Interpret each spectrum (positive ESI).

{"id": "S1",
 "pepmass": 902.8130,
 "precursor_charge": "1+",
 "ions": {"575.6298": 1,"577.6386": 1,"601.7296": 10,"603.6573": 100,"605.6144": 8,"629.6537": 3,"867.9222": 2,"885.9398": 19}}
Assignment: Tentative composition C57H108NO6+. This scan alone may not settle the call. Eluted at 1695 s.

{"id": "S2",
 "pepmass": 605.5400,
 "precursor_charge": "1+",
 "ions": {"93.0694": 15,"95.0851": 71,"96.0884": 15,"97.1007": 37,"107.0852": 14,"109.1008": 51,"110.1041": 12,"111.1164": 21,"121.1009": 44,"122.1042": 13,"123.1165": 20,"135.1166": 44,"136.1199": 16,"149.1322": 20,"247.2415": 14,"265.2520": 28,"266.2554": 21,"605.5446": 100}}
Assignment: Low-mass fragments fit 149.1322 C11H17+, 135.1166 C10H15+, 123.1165 C9H15+, 121.1009 C9H13+, 111.1164 C8H15+, 109.1008 C8H13+, 107.0852 C8H11+, 97.1007 C7H13+, 95.0851 C7H11+, 93.0694 C7H9+. Eluted at 1696 s.

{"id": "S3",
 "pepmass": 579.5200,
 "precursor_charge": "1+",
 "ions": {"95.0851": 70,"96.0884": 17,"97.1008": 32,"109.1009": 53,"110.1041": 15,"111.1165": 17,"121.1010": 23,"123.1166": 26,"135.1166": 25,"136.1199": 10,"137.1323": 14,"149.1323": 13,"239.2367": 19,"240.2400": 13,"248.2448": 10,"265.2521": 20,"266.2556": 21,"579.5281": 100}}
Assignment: Low-mass fragments fit 149.1323 C11H17+, 137.1323 C10H17+, 135.1166 C10H15+, 123.1166 C9H15+, 121.1010 C9H13+, 111.1165 C8H15+, 109.1009 C8H13+, 97.1008 C7H13+, 95.0851 C7H11+. Eluted at 1697 s.

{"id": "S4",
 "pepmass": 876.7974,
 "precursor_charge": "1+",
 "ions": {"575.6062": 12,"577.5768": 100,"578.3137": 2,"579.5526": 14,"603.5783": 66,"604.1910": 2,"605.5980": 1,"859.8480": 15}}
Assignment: Ion formula C55H106NO6+; adduct and structure open. This scan alone may not settle the call. Eluted at 1699 s.

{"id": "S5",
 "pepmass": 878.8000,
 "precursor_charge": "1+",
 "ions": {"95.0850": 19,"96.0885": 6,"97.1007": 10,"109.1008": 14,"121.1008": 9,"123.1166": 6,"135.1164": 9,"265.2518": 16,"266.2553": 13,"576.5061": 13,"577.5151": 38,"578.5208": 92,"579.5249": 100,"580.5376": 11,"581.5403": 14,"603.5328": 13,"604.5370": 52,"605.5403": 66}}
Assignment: Low-mass fragments fit 135.1164 C10H15+, 123.1166 C9H15+, 121.1008 C9H13+, 109.1008 C8H13+, 97.1007 C7H13+, 95.0850 C7H11+. Eluted at 1699 s.

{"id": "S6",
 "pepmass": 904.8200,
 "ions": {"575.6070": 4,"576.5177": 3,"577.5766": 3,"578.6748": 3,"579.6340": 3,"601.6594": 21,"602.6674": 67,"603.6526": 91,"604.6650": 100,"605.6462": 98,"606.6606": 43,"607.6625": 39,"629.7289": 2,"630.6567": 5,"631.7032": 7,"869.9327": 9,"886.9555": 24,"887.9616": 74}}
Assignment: Tentative composition C57H108NO6+. What was isolated is the M+2 isotope of that ion. Eluted at 1701 s.

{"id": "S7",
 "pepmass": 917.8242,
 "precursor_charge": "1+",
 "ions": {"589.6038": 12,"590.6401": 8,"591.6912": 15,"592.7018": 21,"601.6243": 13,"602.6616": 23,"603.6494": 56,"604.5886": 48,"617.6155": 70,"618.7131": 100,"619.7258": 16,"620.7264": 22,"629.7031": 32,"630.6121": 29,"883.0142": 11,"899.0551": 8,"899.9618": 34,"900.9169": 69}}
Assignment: Tentative composition C57H109N2O6+. This ion alone may not settle the call. Eluted at 1702 s.

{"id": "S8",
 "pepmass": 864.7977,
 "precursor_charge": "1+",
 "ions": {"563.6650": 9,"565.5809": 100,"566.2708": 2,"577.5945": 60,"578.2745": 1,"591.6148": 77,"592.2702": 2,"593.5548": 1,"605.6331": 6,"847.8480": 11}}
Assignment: Ion formula C54H106NO6+; adduct and structure open. This scan alone may not settle the call. Eluted at 1703 s.

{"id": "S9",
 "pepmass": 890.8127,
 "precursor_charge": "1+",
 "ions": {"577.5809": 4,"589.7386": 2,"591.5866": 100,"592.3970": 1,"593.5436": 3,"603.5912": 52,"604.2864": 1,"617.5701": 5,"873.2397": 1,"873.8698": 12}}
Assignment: Tentative composition C56H108NO6+. This scan alone may not settle the call. Eluted at 1703 s.

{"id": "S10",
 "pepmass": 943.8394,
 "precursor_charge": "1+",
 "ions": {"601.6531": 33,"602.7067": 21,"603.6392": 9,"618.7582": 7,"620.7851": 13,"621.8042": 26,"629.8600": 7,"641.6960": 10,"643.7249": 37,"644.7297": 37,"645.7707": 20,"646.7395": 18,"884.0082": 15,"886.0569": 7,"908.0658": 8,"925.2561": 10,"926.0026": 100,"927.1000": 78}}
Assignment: Tentative composition C59H111N2O6+. This ion alone may not settle the call. Eluted at 1705 s.

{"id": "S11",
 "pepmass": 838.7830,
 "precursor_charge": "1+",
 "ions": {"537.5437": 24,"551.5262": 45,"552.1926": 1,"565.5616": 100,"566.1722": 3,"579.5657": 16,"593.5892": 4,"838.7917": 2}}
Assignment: Ion formula C52H104NO6+; adduct and structure open. Eluted at 1706 s.

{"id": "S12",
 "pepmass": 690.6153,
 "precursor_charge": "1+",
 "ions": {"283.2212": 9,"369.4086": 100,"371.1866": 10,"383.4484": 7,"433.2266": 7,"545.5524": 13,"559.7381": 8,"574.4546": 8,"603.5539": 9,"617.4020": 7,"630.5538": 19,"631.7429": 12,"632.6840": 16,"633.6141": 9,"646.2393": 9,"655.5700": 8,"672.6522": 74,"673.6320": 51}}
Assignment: Tentative composition C47H80NO2+. This scan alone may not settle the call. Eluted at 1706 s.

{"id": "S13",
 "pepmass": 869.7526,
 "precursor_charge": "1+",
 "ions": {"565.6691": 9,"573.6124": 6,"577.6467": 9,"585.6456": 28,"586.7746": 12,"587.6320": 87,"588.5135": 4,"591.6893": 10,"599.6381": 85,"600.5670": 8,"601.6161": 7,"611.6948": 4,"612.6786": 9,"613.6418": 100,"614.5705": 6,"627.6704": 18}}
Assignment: Ion formula C54H102NaO6+; adduct and structure open. This scan alone may not settle the call. Eluted at 1710 s.

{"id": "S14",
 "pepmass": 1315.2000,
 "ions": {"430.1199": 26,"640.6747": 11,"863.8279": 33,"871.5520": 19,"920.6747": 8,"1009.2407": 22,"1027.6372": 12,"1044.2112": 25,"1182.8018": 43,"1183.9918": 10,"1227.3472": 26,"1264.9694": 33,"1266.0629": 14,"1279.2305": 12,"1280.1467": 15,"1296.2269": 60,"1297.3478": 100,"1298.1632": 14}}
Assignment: Ion formula C90H156NO4+; adduct and structure open. This ion alone may not settle the call. Eluted at 1714 s.

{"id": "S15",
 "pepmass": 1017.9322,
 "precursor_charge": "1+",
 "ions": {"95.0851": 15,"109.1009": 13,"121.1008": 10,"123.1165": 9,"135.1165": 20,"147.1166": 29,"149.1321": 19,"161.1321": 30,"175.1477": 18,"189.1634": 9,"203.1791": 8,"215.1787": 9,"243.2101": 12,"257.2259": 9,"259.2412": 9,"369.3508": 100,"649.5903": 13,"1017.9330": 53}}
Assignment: Low-mass fragments fit 161.1321 C12H17+, 149.1321 C11H17+, 147.1166 C11H15+, 135.1165 C10H15+, 123.1165 C9H15+, 121.1008 C9H13+, 109.1009 C8H13+, 95.0851 C7H11+. Eluted at 1716 s.

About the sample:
Mass spectrometer: LTQ Velos ETD
Method: LC-MS/MS lipidomics, positive mode
Run type: pooled QC
Data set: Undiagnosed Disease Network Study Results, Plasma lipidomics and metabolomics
